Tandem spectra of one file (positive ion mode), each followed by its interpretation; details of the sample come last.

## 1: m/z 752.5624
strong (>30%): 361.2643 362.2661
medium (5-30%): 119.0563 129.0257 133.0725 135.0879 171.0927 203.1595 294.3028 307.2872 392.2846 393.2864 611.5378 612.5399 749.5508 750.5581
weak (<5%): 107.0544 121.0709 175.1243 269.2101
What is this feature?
A weak lead: PE O-38:5, C43H78NO7P, [M+H]+. This scan alone may not settle the call. (p = 0.64). Elutes at 10.2 min.
Assigned peaks: m/z 611.5378 C41H71O3+

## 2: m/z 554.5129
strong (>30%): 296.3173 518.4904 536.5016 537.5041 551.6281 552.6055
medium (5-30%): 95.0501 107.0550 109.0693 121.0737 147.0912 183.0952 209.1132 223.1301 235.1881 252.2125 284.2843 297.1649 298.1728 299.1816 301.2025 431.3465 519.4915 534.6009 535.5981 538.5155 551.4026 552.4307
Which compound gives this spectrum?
Losses from the precursor: H2O to 536.5016, 2 H2O to 518.4904. Formula: undetermined. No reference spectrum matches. Elutes at 10.2 min.

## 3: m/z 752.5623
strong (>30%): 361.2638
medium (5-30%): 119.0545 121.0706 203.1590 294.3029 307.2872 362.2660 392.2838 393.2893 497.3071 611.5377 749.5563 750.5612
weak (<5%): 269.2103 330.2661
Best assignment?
Ion formula probably C43H79NO7P+. This scan alone may not settle the call. Elutes at 10.3 min.

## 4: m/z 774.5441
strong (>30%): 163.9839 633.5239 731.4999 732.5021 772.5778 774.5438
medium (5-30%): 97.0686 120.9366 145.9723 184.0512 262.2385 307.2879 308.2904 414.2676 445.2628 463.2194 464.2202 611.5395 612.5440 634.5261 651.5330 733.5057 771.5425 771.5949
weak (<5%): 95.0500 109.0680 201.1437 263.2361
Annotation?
Ion formula probably C43H78NNaO7P+. Another ion of the same compound would help confirm this. (p = 0.55). Elutes at 10.3 min.
Assigned peaks: m/z 774.5438 C43H78NNaO7P+ precursor | m/z 731.4999 C41H73NaO7P+ | m/z 263.2361 C18H31O+ | m/z 262.2385 C14H32NO3+ | m/z 95.0500 C6H7O+

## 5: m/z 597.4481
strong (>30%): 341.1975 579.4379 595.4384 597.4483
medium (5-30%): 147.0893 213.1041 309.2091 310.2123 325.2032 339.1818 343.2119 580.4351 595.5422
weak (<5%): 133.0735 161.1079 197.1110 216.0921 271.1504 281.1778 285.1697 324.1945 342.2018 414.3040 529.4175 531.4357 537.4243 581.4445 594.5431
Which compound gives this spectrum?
Losses from the precursor: H2O to 579.4379, C2H4O2 to 537.4243. By mass alone: 161.1079 C10H13N2+. Formula: undetermined. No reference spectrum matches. Elutes at 10.3 min.

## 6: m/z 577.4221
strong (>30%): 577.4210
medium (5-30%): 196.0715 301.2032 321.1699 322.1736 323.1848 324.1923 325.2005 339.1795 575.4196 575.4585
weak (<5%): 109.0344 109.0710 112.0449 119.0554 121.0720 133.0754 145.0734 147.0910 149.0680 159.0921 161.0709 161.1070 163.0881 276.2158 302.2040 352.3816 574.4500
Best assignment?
By mass alone: 161.1070 C10H13N2+. Tentative formulas, best first: C33H57N2O6+, score 0.13. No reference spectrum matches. Elutes at 10.3 min.

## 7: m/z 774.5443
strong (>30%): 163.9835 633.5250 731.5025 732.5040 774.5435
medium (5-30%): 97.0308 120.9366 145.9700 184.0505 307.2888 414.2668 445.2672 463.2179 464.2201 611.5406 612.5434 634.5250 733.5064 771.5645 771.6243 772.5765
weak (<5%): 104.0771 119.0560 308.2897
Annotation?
Ion formula probably C43H78NNaO7P+. Another ion of the same compound would help confirm this. Elutes at 10.3 min.

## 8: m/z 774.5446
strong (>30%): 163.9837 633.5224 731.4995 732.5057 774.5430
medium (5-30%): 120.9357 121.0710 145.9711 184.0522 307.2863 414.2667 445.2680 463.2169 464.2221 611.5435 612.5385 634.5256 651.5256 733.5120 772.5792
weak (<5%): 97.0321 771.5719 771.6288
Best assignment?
Ion formula probably C43H78NNaO7P+. Another ion of the same compound would help confirm this. (p = 0.71). Elutes at 10.3 min.
Assigned peaks: m/z 774.5430 C43H78NNaO7P+ precursor | m/z 731.4995 C41H73NaO7P+ | m/z 445.2680 C21H43NaO6P+

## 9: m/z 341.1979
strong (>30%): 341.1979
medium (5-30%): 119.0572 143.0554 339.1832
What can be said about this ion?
Ion formula probably C19H25N4O2+. Elutes at 10.4 min.

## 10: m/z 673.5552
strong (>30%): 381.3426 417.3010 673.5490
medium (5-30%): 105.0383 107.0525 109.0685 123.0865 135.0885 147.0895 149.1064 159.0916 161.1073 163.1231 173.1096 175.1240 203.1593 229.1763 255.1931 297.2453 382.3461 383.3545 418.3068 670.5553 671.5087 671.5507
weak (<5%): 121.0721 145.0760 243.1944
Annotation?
By mass alone: 163.1231 C10H15N2+, 161.1073 C10H13N2+. Formula: undetermined. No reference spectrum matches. Elutes at 10.4 min.

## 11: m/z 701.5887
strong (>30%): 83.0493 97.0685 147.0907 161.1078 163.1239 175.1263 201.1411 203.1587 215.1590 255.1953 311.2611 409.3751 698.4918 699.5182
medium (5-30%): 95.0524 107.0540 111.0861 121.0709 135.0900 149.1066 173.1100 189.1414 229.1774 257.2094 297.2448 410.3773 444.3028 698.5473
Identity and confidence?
By mass alone: 161.1078 C10H13N2+, 83.0493 C5H7O+. Formula: undetermined. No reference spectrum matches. Elutes at 10.5 min.

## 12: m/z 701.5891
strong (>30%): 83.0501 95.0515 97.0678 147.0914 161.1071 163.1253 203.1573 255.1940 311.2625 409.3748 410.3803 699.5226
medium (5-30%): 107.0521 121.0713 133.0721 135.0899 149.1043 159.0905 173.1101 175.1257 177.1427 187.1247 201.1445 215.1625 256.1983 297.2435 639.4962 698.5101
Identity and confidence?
By mass alone: 161.1071 C10H13N2+. Formula: undetermined. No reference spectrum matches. Elutes at 10.5 min.

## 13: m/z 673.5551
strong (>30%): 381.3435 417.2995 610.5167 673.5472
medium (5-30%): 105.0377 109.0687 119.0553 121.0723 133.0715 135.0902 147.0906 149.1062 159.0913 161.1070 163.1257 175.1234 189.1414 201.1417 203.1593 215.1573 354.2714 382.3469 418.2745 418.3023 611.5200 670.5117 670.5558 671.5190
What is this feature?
By mass alone: 161.1070 C10H13N2+. Formula: undetermined. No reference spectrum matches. Elutes at 10.5 min.

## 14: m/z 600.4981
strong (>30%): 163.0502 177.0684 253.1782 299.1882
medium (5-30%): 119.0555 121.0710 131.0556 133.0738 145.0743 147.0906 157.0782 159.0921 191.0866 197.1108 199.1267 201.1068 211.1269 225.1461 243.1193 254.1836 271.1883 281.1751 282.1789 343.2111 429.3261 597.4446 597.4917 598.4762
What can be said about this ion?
Formula: undetermined. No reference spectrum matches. Elutes at 10.5 min.

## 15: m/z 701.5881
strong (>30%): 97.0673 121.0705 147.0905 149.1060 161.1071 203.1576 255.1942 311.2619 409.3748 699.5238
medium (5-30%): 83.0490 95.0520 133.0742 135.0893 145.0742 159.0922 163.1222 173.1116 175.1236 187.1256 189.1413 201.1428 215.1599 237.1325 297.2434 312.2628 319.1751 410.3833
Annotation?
By mass alone: 161.1071 C10H13N2+, 83.0490 C5H7O+. Formula: undetermined. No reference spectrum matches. Elutes at 10.5 min.

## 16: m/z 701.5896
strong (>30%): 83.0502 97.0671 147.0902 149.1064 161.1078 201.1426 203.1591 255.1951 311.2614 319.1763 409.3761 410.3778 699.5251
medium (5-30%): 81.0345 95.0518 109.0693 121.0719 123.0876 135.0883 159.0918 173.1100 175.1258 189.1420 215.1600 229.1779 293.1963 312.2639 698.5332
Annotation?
By mass alone: 161.1078 C10H13N2+. Formula: undetermined. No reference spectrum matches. Elutes at 10.6 min.

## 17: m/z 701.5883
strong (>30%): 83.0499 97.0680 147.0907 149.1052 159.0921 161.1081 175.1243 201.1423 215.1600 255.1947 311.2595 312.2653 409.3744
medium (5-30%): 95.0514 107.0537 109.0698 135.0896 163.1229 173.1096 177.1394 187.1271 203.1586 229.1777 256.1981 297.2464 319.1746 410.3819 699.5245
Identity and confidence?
By mass alone: 163.1229 C10H15N2+. Formula: undetermined. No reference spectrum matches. Elutes at 10.6 min.

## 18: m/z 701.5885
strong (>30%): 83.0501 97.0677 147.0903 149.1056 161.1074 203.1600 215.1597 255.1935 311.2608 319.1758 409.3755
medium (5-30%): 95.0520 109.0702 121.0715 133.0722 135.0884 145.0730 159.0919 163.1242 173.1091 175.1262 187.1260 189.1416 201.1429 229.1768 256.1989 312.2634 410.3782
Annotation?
By mass alone: 161.1074 C10H13N2+. Formula: undetermined. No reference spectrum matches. Elutes at 10.6 min.

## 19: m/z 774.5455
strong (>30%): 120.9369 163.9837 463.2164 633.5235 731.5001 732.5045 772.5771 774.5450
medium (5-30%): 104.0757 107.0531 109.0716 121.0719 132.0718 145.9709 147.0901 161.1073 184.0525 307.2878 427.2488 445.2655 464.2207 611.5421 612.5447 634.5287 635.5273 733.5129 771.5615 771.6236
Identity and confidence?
Losses from the precursor: C2H8NO4P to 633.5235. By mass alone: 161.1073 C10H13N2+. Formula: undetermined. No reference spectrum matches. Elutes at 10.9 min.

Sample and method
Organism or sample type: Sarcophyton glaucum
Acquired on: maXis
Material: soft coral tissue, dried
Method: C18 reverse phase, ESI positive, maXis
Latitude and longitude as deposited: 7.21 N, 134.38 E
Extract: dichloromethane-methanol (1:1)
Genotype: clade D
Title: Sarcophyton coral samples from Palau
